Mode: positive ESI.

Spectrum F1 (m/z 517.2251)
strong (>30%): 517.2253 [C22H38NaO12+ (precursor)]
medium (5-30%): 87.0440 [C4H7O2+] 89.0596 [C4H9O2+] 103.0389 [C4H7O3+] 133.0858 [C6H13O3+] 365.1059 [C12H22NaO11+]
weak (<5%): 51.9107 131.0702 [C6H11O3+] 260.2056 305.0859 [C12H17O9+] 355.1735 [C16H28NaO7+] 357.6620 391.1957 [C18H31O9+] 402.9643
Annotation: Ion C22H38NaO12+, likely [M+Na]+ of C22H38O12; structure open. (p = 0.75). Retention 2.6 min.

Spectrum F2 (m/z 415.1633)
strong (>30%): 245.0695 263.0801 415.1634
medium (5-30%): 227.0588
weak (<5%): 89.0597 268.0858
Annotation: No confident formula. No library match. Retention 2.9 min.

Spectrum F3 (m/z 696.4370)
strong (>30%): 89.0597 [C4H9O2+ from *CCOCCO] 133.0858 [C6H13O3+ from *CCOCCOCCO]
medium (5-30%): 87.0441 [C4H7O2+] 177.1121 [C8H17O4+ from *CCOCCOCCOCCO]
weak (<5%): 73.0650 107.0703 131.0703 [C6H11O3+] 175.0966
Annotation: [M+NH4]+ of C30H62O16, probably HO-PEG15-OH, OCCOCCOCCOCCOCCOCCOCCOCCOCCOCCOCCOCCOCCOCCOCCO. Class: Organooxygen compounds. (p = 0.89). Retention 2.9 min.
Ranked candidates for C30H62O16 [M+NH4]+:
HO-PEG15-OH, OCCOCCOCCOCCOCCOCCOCCOCCOCCOCCOCCOCCOCCOCCOCCO: 0.89
other: 0.11

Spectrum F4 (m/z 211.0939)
strong (>30%): 211.0941 [C9H16NaO4+ (precursor)]
medium (5-30%): 95.0492 [C6H7O+] 95.0855 [C7H11+] 99.0441 [C5H7O2+] 107.0856 [C8H11+] 109.1012 [C8H13+] 123.0799 [C8H11O+] 133.1010 135.1168 149.0599 193.1227
weak (<5%): 81.0700 [C6H9+] 93.0699 [C7H9+] 105.0697 [C8H9+] 109.0648 [C7H9O+] 119.0854 [C9H11+] 151.1119 175.1487
Annotation: Ion C9H16NaO4+, likely [M+Na]+ of C9H16O4; structure open. (p = 0.82). Retention 2.9 min.
Ranked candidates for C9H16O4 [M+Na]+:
Azelaic acid, O=C(O)CCCCCCCC(=O)O: 0.11
4,6-dihydroxy-3,5,7-trimethyloxepan-2-one, CC1OC(=O)C(C)C(O)C(C)C1O: 0.04
other: 0.85

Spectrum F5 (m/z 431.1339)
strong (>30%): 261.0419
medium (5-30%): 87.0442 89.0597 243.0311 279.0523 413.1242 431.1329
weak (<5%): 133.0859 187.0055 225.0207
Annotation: Losses from the precursor: H2O to 413.1242. Small ions: 89.0597 C4H9O2+, 87.0442 C4H7O2+. Formula candidates: C23H19N4O5+, score 0.14; C20H25ClN2NaO5+, score 0.09. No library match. Retention 2.9 min.

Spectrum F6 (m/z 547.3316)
strong (>30%): 89.0597 [C4H9O2+] 133.0859 [C6H13O3+]
medium (5-30%): 87.0441 [C4H7O2+] 177.1122 [C8H17O4+]
weak (<5%): 73.0651 107.0702 131.0702
Annotation: [M+H]+ of C24H50O13; best candidate, uncertain: dodecaethylene glycol, OCCOCCOCCOCCOCCOCCOCCOCCOCCOCCOCCOCCO. Class: Organooxygen compounds. (p = 0.60). Retention 2.7 min.
Ranked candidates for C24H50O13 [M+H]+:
dodecaethylene glycol, OCCOCCOCCOCCOCCOCCOCCOCCOCCOCCOCCOCCO: 0.60
other: 0.40

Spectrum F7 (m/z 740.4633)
strong (>30%): 89.0597 [C4H9O2+ from *CCOCCO] 133.0858 [C6H13O3+ from *CCOCCOCCO]
medium (5-30%): 87.0441 [C4H7O2+] 131.0702 [C6H11O3+] 177.1120 [C8H17O4+ from *CCOCCOCCOCCO]
weak (<5%): 73.0651 107.0703 175.0966
Annotation: [M+NH4]+ of C32H66O17, probably HO-PEG16-OH, OCCOCCOCCOCCOCCOCCOCCOCCOCCOCCOCCOCCOCCOCCOCCOCCO. Class: Organooxygen compounds. (p = 0.84). Retention 2.9 min.
Ranked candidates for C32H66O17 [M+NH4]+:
HO-PEG16-OH, OCCOCCOCCOCCOCCOCCOCCOCCOCCOCCOCCOCCOCCOCCOCCOCCO: 0.84
other: 0.16

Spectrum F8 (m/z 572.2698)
strong (>30%): 167.0702 [C9H11O3+]
medium (5-30%): 161.0596 [C10H9O2+] 163.0753 [C10H11O2+] 181.0858 [C10H13O3+] 193.0858 [C11H13O3+] 355.1540 387.1801 405.1906 [C22H29O7+]
weak (<5%): 107.0490 131.0491 [C9H7O+] 151.0752 177.0912 179.0701 [C10H11O3+] 187.0751 201.0907 233.1169 [C14H17O3+] 237.1121 323.1275
Annotation: [M+NH4]+ of C27H38O12; a weak lead is Ssioriside, COc1cc(CC(CO)C(COC2OCC(O)C(O)C2O)Cc2cc(OC)c(O)c(OC)c2)cc(OC)c1O or something close to it. Class: Lignan glycosides. (p = 0.69). Retention 2.9 min.
Ranked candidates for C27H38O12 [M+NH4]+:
Ssioriside, COc1cc(CC(CO)C(COC2OCC(O)C(O)C2O)Cc2cc(OC)c(O)c(OC)c2)cc(OC)c1O: 0.69
other: 0.31

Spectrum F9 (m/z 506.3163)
strong (>30%): 87.0441 [C4H7O2+]
medium (5-30%): 73.0286 [C3H5O2+] 89.0597 [C4H9O2+] 113.0597 [C6H9O2+] 131.0702 [C6H11O3+] 133.0859 [C6H13O3+] 157.0855 [C8H13O3+] 175.0959 [C8H15O4+]
weak (<5%): 59.0496 69.0339 73.0651 [C4H9O+] 95.0492 [C6H7O+] 117.0910 177.1123 219.1225 439.2534
Annotation: Ion formula probably C21H48NO12+. Class: Organooxygen compounds. (p = 0.69). Retention 2.6 min.
Ranked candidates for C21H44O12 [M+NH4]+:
OCCOCCOCC(COCCOCCO)(COCCOCCO)COCCOCCO: 0.10
COC(O)COCCOCCOCCOCCOCCOCCOCCOCCOCCO: 0.05
other: 0.85

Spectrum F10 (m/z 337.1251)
strong (>30%): 232.0707 [C11H13NaO4+•] 337.1245 [C15H22NaO7+ (precursor)]
medium (5-30%): 305.0988 [C14H18NaO6+] 319.1499
weak (<5%): 60.0621 109.0650 123.0795 151.0749 241.2850
Annotation: Ion C15H22NaO7+, likely [M+Na]+ of C15H22O7; structure open. (p = 0.86). Retention 2.6 min.
Ranked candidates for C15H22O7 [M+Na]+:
COc1cc(C=CCO)cc(OC)c1OC(CO)C(O)CO (in silico): 0.18
other: 0.82

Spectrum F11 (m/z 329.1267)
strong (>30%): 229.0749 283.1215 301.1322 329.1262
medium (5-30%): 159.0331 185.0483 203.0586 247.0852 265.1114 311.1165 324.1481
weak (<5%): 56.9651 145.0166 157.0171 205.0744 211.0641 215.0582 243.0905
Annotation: Reads as metal adduct ion. (p = 0.79). Retention 2.8 min.

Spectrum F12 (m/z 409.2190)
strong (>30%): 409.2194 [C20H34NaO7+ (precursor)]
medium (5-30%): 391.2097 [C20H32NaO6+]
weak (<5%): 69.9206 75.9474 123.0808 [C8H11O+] 159.1539 256.9841 375.2259
Annotation: Ion formula probably C20H34NaO7+. (p = 0.76). Retention 2.6 min.
Ranked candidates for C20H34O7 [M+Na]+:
Rhodojaponin VI, CC1(O)CC23CC(O)C4(O)C(C(O)C(O)C4(C)C)C(C)(O)C2CCC1C3O: 0.14
Kalmitoxin I, CC1(O)CC23C(O)C1CCC2C(C)(O)C1CC(O)C(C)(C)C1(O)C(O)C3O: 0.04
other: 0.82

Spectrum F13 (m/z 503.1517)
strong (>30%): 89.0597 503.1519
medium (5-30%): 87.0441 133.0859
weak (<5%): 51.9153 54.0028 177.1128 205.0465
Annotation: Small ions: 133.0859 C6H13O3+, 89.0597 C4H9O2+, 87.0441 C4H7O2+. Commonly read as 133.0859 (polyethylene glycol unit), 89.0597 (polyethylene glycol unit), though other structures fit. No confident formula. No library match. Retention 2.8 min.

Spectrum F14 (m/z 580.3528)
strong (>30%): 87.0441 [C4H7O2+] 89.0597 [C4H9O2+]
medium (5-30%): 73.0287 [C3H5O2+] 113.0596 [C6H9O2+] 131.0701 [C6H11O3+] 133.0859 [C6H13O3+]
weak (<5%): 59.0497 69.0339 73.0651 [C4H9O+] 95.0492 [C6H7O+] 97.0646 117.0909 157.0858 [C8H13O3+] 167.0704 175.0962 177.1121 [C8H17O4+]
Annotation: Ion formula probably C24H54NO14+. (p = 0.66). Retention 2.6 min.
Ranked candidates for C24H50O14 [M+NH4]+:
OCCOCCOCCOCCOCCOCCOCCOCCOCCOCCOCCOCCOO: 0.20
OCCOCCOCCOCCOCCOCCOOCCOCCOCCOCCOCCOCCO: 0.04
other: 0.76

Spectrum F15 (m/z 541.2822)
strong (>30%): 523.2718 [C22H44NaO12+] 541.2823 [C22H46NaO13+ (precursor)]
medium (5-30%): 329.0854
weak (<5%): 151.0386 [C8H7O3+] 181.0486 [C9H9O4+] 181.9786 185.0422 205.0471 217.8240 234.0863 235.0953 373.9019 446.1813
Annotation: Ion C22H46NaO13+, likely [M+Na]+ of C22H46O13; structure open. This ion alone may not settle the call. (p = 0.78). Retention 2.6 min.

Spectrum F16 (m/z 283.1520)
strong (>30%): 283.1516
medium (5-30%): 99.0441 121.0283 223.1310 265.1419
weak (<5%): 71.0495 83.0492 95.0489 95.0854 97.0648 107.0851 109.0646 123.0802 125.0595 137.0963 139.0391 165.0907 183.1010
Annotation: Losses from the precursor: H2O to 265.1419, C2H4O2 to 223.1310. Small ions: 125.0595 C7H9O2+, 123.0802 C8H11O+, 109.0646 C7H9O+, 107.0851 C8H11+, 99.0441 C5H7O2+, 97.0648 C6H9O+, 95.0854 C7H11+, 95.0489 C6H7O+, 83.0492 C5H7O+, 71.0495 C4H7O+. Formula candidates: C13H24NaO5+, score 0.23. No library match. Retention 2.9 min.

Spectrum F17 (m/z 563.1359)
strong (>30%): 87.0442 [C4H7O2+] 365.0847 [C15H18NaO9+] 563.1364 [C24H28NaO14+ (precursor)]
medium (5-30%): 89.0597 [C4H9O2+] 113.0597 [C6H9O2+] 133.0859 [C6H13O3+] 181.0491 [C9H9O4+] 221.0426 [C9H10NaO5+]
weak (<5%): 73.0287 [C3H5O2+] 131.0697 [C6H11O3+] 205.0457
Annotation: [M+Na]+ of C24H28O14; a weak lead is COc1cc(C(=O)OCC2OC(Oc3c(OC)cc(C(=O)O)cc3OC)C(O)C(O)C2O)cc(OC)c1O or something close to it. Class: Tannins. (p = 0.60). Retention 2.6 min.
Ranked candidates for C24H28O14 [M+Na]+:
COc1cc(C(=O)OCC2OC(Oc3c(OC)cc(C(=O)O)cc3OC)C(O)C(O)C2O)cc(OC)c1O: 0.60
COc1cc(C(=O)OCC2OC(OC(=O)c3cc(OC)c(O)c(OC)c3)C(O)C(O)C2O)cc(OC)c1O: 0.12
other: 0.28

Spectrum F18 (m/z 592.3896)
strong (>30%): 89.0598 [C4H9O2+] 133.0859 [C6H13O3+]
medium (5-30%): 87.0438 [C4H7O2+] 177.1121 [C8H17O4+] 181.0494 [C9H9O4+]
weak (<5%): 81.0336 92.9838 107.0705 131.0701 [C6H11O3+] 182.0531 212.7526 214.9215 356.0536 398.6597 495.6038 522.3978 547.3312 [C24H51O13+]
Annotation: Ion C26H58NO13+, likely [M+NH4]+ of C26H54O13; structure open. Class: Organooxygen compounds. (p = 0.76). Retention 2.7 min.
Ranked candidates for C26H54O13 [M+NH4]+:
CCOCCOCCOCCOCCOCCOCCOCCOCCOCCOCCOCCOCCO: 0.43
OCCOCCOCCOCCOCCOCCCCOCCOCCOCCOCCOCCOCCO: 0.05
other: 0.52

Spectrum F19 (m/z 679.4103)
strong (>30%): 89.0597 [C4H9O2+ from *CCOCCO] 133.0858 [C6H13O3+ from *CCOCCOCCO]
medium (5-30%): 87.0440 [C4H7O2+] 177.1119 [C8H17O4+ from *CCOCCOCCOCCO]
weak (<5%): 59.0494 107.0703
Annotation: [M+H]+ of C30H62O16, probably HO-PEG15-OH, OCCOCCOCCOCCOCCOCCOCCOCCOCCOCCOCCOCCOCCOCCOCCO. (p = 0.86). Retention 2.9 min.
Ranked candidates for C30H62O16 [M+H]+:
HO-PEG15-OH, OCCOCCOCCOCCOCCOCCOCCOCCOCCOCCOCCOCCOCCOCCOCCO: 0.86
other: 0.14

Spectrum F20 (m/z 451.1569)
strong (>30%): 451.1574 [C20H28NaO10+ (precursor)]
medium (5-30%): 137.0596 [C8H9O2+]
weak (<5%): 60.9684 182.9211 317.0864 [C13H17O9+] 433.2216
Annotation: Ion formula probably C20H28NaO10+. (p = 0.87). Retention 2.9 min.

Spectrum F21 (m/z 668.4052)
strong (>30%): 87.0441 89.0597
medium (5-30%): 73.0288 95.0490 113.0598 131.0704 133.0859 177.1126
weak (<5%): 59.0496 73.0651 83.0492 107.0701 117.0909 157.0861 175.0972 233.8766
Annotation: Small ions: 133.0859 C6H13O3+, 131.0704 C6H11O3+, 113.0598 C6H9O2+, 95.0490 C6H7O+, 89.0597 C4H9O2+, 87.0441 C4H7O2+, 73.0288 C3H5O2+. Commonly read as 133.0859 (polyethylene glycol unit), 89.0597 (polyethylene glycol unit), though other structures fit. No confident formula. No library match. Retention 2.8 min.

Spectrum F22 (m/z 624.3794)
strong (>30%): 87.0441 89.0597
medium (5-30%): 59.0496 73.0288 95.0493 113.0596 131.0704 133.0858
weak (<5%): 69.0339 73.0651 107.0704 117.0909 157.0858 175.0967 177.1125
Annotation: Small ions: 133.0858 C6H13O3+, 131.0704 C6H11O3+, 113.0596 C6H9O2+, 95.0493 C6H7O+, 89.0597 C4H9O2+, 87.0441 C4H7O2+, 73.0288 C3H5O2+, 59.0496 C3H7O+. Commonly read as 133.0858 (polyethylene glycol unit), 89.0597 (polyethylene glycol unit), though other structures fit. No confident formula. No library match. Retention 2.7 min.

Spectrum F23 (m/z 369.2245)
strong (>30%): 369.2251 [C18H34NaO6+ (precursor)]
medium (5-30%): 351.2150 [C18H32NaO5+]
weak (<5%): 125.0580 [C5H10NaO2+] 151.0386 [C8H7O3+] 193.0848 209.0794 237.1094 [C11H18NaO4+] 253.1044 [C11H18NaO5+] 278.8198 311.1448 351.1772
Annotation: Ion formula probably C18H34NaO6+. This scan alone may not settle the call. (p = 0.77). Retention 2.7 min.

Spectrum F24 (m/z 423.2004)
strong (>30%): 167.0702 [C9H11O3+]
medium (5-30%): 131.0491 [C9H7O+] 161.0596 [C10H9O2+] 163.0753 [C10H11O2+] 181.0858 [C10H13O3+] 193.0859 [C11H13O3+]
weak (<5%): 107.0491 [C7H7O+] 133.0648 [C9H9O+] 137.0595 145.0648 151.0753 [C9H11O2+] 179.0702 187.0751 201.0909 219.1017 233.1172 237.1119 355.1541
Annotation: [M+H]+ of C22H30O8; best candidate, uncertain: 5,5'-Dimethoxysecoisolariciresinol, COc1cc(CC(CO)C(CO)Cc2cc(OC)c(O)c(OC)c2)cc(OC)c1O. Class: Dibenzylbutane lignans. (p = 0.56). Retention 2.9 min.
Ranked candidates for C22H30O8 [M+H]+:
5,5'-Dimethoxysecoisolariciresinol, COc1cc(CC(CO)C(CO)Cc2cc(OC)c(O)c(OC)c2)cc(OC)c1O: 0.56
COc1cc(CC(O)C(O)CC(O)CCc2cc(OC)c(O)c(OC)c2)ccc1O: 0.04
other: 0.40

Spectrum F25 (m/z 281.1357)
strong (>30%): 281.1359 [C13H22NaO5+ (precursor)]
medium (5-30%): 139.0365 [C5H8NaO3+] 165.0886 [C8H14NaO2+]
weak (<5%): 71.0493 [C4H7O+] 95.0489 99.0441 [C5H7O2+] 107.0854 [C8H11+] 109.0648 [C7H9O+] 125.0600 127.1117 [C8H15O+] 195.1019 [C11H15O3+] 221.1165 223.0945 [C10H16NaO4+] 263.1269
Annotation: Ion C13H22NaO5+, likely [M+Na]+ of C13H22O5; structure open. (p = 0.73). Retention 2.6 min.

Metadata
Species: Homo sapiens
MS platform: Q Exactive
Run details: material: nasal cavity swab; clinical group: Staphylococcus aureus device infection; extract: ethanol-water (1:1); time: day 16; method: C18 reverse phase, positive ESI, Q Exactive; treatment: bacteriophage therapy with antibiotics
Data set: Bacteriophage
Keywords: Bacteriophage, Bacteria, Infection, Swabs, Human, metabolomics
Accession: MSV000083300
